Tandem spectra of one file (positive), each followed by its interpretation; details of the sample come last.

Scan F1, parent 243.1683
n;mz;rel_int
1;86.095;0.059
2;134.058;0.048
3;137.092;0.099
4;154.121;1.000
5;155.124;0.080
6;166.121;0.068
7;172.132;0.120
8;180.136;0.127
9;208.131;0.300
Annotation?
Losses from the precursor: H2O + NH3 to 208.131. Small ions: 86.095 C5H12N+. No formula scored well. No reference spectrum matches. Retention 2.5 min.

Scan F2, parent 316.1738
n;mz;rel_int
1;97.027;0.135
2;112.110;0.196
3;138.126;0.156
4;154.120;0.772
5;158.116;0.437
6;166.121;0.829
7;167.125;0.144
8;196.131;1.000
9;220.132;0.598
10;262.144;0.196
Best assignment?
Losses from the precursor: C6H10O5 to 154.120. Likely formula C15H25NO6 ([M+H]+, ion C15H26NO6+). Estimated probability 0.82. Retention 2.6 min.

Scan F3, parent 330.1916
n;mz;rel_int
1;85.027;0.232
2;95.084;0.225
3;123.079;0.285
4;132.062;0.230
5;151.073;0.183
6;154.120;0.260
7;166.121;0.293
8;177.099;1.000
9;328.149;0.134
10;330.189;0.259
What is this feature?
Best ion formula, uncertain: C16H28NO6+. Another ion of the same compound would help confirm this. Estimated probability 0.62. Retention 2.6 min.

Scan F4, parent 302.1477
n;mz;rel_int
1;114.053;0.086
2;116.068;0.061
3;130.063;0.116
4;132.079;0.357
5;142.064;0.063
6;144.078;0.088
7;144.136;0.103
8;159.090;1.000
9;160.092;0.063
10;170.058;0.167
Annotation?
Likely trp-pro, NC(Cc1c[nH]c2ccccc12)C(=O)N1CCCC1C(=O)O or a close isomer (C16H19N3O3, [M+H]+). A better scan would help confirm this. Estimated probability 0.71. Retention 2.7 min.
Candidates for C16H19N3O3 [M+H]+, with the chance of each: 30% trp-pro, NC(Cc1c[nH]c2ccccc12)C(=O)N1CCCC1C(=O)O; 3% NC(Cc1cc2ccccc2[nH]1)C(=O)N1CCCC1C(=O)O; 67% none of these

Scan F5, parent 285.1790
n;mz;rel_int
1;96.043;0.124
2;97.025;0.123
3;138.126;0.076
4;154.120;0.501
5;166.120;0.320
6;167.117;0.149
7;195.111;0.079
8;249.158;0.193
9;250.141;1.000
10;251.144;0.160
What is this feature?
Losses from the precursor: H2O + NH3 to 250.141, 2 H2O to 249.158. Best ion formula, uncertain: C14H25N2O4+. Another ion of the same compound would help confirm this. Retention 2.9 min.

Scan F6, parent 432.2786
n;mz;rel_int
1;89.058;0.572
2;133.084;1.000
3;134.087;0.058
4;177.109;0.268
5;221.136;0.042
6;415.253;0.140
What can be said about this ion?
Losses from the precursor: NH3 to 415.253. Best ion formula, uncertain: C18H42NO10+. A better scan would help confirm this. Much of the strong signal is not assigned to this ion. Retention 2.9 min.

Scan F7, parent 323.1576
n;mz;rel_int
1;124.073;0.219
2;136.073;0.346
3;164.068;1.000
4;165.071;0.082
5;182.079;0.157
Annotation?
Best ion formula, uncertain: C16H23N2O5+. Estimated probability 0.51. Retention 3.1 min.

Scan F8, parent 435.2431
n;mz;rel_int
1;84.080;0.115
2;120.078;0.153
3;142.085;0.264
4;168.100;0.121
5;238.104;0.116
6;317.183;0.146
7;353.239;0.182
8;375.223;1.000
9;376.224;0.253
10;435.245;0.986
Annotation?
Losses from the precursor: C2H4O2 to 375.223. Small ions: 84.080 C5H10N+. No formula scored well. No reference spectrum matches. Retention 3.3 min.

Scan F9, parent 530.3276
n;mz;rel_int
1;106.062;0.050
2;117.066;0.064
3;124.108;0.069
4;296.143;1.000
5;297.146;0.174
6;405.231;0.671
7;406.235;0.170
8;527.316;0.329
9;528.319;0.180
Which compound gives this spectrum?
Likely formula C29H41F2N5O2 ([M+H]+, ion C29H42F2N5O2+). Estimated probability 0.85. Retention 3.3 min.
Candidates for C29H41F2N5O2 [M+H]+, with the chance of each: 13% Cc1nnc(C(C)C)n1C1CC2CCC(C1)N2CCC(NC(=O)C1CCC(F)(F)C(O)C1)c1ccccc1; 8% Cc1nnc(C(C)C)n1C1CC2CCC(C1)N2CCC(NC(=O)C1CCC(F)(F)CC1O)c1ccccc1; 6% 4-Hydroxyphenyl Maraviroc, Cc1nnc(C(C)C)n1C1CC2CCC(C1)N2CCC(NC(=O)C1CCC(F)(F)CC1)c1ccc(O)cc1; 73% none of these

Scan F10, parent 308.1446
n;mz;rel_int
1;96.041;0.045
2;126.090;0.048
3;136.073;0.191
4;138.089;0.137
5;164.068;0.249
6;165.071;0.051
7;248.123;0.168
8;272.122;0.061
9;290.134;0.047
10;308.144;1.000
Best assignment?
Losses from the precursor: H2O to 290.134, 2 H2O to 272.122, C2H4O2 to 248.123. Best ion formula, uncertain: C14H23NNaO5+. A better scan would help confirm this. Estimated probability 0.74. Retention 3.4 min.

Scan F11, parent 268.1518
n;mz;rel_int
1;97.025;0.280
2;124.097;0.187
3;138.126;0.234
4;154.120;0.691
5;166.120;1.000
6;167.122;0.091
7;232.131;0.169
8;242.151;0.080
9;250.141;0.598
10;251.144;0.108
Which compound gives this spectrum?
Losses from the precursor: H2O to 250.141, 2 H2O to 232.131. Tentative formulas, best first: C12H23NNaO4+, score 0.26. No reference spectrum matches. Retention 3.4 min.

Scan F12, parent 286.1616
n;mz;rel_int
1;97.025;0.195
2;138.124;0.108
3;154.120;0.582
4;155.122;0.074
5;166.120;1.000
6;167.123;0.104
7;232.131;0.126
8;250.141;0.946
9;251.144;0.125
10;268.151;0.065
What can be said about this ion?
Losses from the precursor: 2 H2O to 250.141, 3 H2O to 232.131, C5H8O4 to 154.120. Tentative formulas, best first: C12H25NNaO5+, score 0.11. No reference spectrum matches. Retention 3.4 min.

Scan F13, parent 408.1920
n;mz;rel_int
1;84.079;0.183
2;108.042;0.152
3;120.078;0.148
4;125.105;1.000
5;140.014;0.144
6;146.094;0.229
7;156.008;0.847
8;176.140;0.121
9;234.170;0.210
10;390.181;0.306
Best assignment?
Losses from the precursor: H2O to 390.181. Best ion formula, uncertain: C20H30N3O4S+. A better scan would help confirm this. Estimated probability 0.87. Retention 3.5 min.

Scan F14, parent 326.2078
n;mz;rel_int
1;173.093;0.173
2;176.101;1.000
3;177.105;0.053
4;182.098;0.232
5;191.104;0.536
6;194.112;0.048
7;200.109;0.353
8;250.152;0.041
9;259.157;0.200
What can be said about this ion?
Tentative formulas, best first: C16H28N3O4+, score 0.59. The first would be C16H27N3O4 as [M+H]+. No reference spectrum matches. Retention 3.6 min.

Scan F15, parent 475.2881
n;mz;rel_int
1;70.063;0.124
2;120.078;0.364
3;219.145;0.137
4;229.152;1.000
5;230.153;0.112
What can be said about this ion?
Composition C25H39N4O5+; not identified further. Much of the strong signal is not assigned to this ion. Retention 3.6 min.

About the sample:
Species: Homo sapiens
Acquired on: maXis
Preparation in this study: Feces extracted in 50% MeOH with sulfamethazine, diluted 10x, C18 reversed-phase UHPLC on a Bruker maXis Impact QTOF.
Material: feces
Method: C18 RP-UHPLC, Bruker maXis Impact
Extract: 50% methanol
Treatment: no buffer
Clinical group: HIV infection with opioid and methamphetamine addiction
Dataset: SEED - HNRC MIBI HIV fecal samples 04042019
Tags: CMI, SEED, HIV, fecal, Human
Accession: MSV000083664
